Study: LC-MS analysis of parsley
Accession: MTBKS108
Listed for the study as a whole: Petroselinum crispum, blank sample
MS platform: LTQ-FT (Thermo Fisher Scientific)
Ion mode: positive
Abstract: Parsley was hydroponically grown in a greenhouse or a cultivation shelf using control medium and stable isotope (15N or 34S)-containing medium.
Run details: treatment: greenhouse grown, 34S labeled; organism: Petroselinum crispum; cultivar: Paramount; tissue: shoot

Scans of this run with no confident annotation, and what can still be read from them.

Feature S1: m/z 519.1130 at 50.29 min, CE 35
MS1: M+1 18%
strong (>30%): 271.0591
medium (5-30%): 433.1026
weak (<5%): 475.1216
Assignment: [M+H]+ of C24H22O13; a weak lead is Malonylgenistin, O=C(O)CC(=O)OCC1OC(Oc2cc(O)c3c(=O)c(-c4ccc(O)cc4)coc3c2)C(O)C(O)C1O or something close to it. This scan alone may not settle the call.
Peak assignments: 271.0591 = C15H11O5+
Possible structures (probability): Malonylgenistin, O=C(O)CC(=O)OCC1OC(Oc2cc(O)c3c(=O)c(-c4ccc(O)cc4)coc3c2)C(O)C(O)C1O as [M+H]+: 0.09; Pelargonidin 3-O-(6-O-malonyl-glucoside), O=C(O)CC(=O)OCC1OC(Oc2cc3c(O)cc(O)cc3[o+]c2-c2ccc(O)cc2)C(O)C(O)C1O as [M]+: 0.04; none of these: 0.87

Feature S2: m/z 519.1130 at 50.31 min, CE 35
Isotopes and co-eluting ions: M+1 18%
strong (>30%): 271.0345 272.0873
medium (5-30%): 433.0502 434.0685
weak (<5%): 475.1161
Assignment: Composition C24H23O13+; not identified further. This scan alone may not settle the call. Some main peaks are unassigned, so the spectrum may be mixed.

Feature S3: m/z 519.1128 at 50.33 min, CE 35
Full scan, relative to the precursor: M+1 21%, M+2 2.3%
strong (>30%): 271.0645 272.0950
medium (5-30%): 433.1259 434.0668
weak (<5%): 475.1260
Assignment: Composition C24H23O13+; not identified further. This scan alone may not settle the call.

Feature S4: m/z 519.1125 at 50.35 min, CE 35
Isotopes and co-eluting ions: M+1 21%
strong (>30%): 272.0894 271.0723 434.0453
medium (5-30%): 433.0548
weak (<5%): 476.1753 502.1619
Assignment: [M+H]+ of C24H22O13; a weak lead is Malonylgenistin, O=C(O)CC(=O)OCC1OC(Oc2cc(O)c3c(=O)c(-c4ccc(O)cc4)coc3c2)C(O)C(O)C1O or something close to it. This scan alone may not settle the call.
Peak assignments: 272.0894 = C12H16O7+•; 433.0548 = C23H13O9+ (loss of CH10O4)
Possible structures (probability): Malonylgenistin, O=C(O)CC(=O)OCC1OC(Oc2cc(O)c3c(=O)c(-c4ccc(O)cc4)coc3c2)C(O)C(O)C1O as [M+H]+: 0.09; Pelargonidin 3-O-(6-O-malonyl-glucoside), O=C(O)CC(=O)OCC1OC(Oc2cc3c(O)cc(O)cc3[o+]c2-c2ccc(O)cc2)C(O)C(O)C1O as [M]+: 0.04; none of these: 0.87

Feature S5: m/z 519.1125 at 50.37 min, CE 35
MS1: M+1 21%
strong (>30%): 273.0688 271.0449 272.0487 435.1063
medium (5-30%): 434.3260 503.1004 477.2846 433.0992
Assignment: [M+H]+ of C24H22O13; a weak lead is Malonylgenistin, O=C(O)CC(=O)OCC1OC(Oc2cc(O)c3c(=O)c(-c4ccc(O)cc4)coc3c2)C(O)C(O)C1O or something close to it. This scan alone may not settle the call.
Peak assignments: 271.0449 = C11H11O8+
Possible structures (probability): Malonylgenistin, O=C(O)CC(=O)OCC1OC(Oc2cc(O)c3c(=O)c(-c4ccc(O)cc4)coc3c2)C(O)C(O)C1O as [M+H]+: 0.09; Pelargonidin 3-O-(6-O-malonyl-glucoside), O=C(O)CC(=O)OCC1OC(Oc2cc3c(O)cc(O)cc3[o+]c2-c2ccc(O)cc2)C(O)C(O)C1O as [M]+: 0.04; none of these: 0.87

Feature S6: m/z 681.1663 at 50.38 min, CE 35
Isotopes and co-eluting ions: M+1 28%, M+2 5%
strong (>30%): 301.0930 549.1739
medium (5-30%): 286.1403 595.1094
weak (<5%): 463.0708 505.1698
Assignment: Tentative formulas, best first: C22H39N2O18P2+ 0.28.

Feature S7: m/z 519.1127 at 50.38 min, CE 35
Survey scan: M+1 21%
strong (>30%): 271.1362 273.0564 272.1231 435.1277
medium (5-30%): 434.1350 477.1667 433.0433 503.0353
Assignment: Composition C24H23O13+; not identified further. This scan alone may not settle the call.

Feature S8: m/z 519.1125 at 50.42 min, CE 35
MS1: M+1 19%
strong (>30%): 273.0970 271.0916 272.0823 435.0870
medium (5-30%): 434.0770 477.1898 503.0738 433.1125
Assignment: [M+H]+ of C24H22O13; a weak lead is Malonylgenistin, O=C(O)CC(=O)OCC1OC(Oc2cc(O)c3c(=O)c(-c4ccc(O)cc4)coc3c2)C(O)C(O)C1O or something close to it. This scan alone may not settle the call.
Peak assignments: 272.0823 = C19H12O2+•; 273.0970 = C12H17O7+; 433.1125 = C21H21O10+ (loss of C3H2O3)
Possible structures (probability): Malonylgenistin, O=C(O)CC(=O)OCC1OC(Oc2cc(O)c3c(=O)c(-c4ccc(O)cc4)coc3c2)C(O)C(O)C1O as [M+H]+: 0.09; Pelargonidin 3-O-(6-O-malonyl-glucoside), O=C(O)CC(=O)OCC1OC(Oc2cc3c(O)cc(O)cc3[o+]c2-c2ccc(O)cc2)C(O)C(O)C1O as [M]+: 0.04; none of these: 0.87
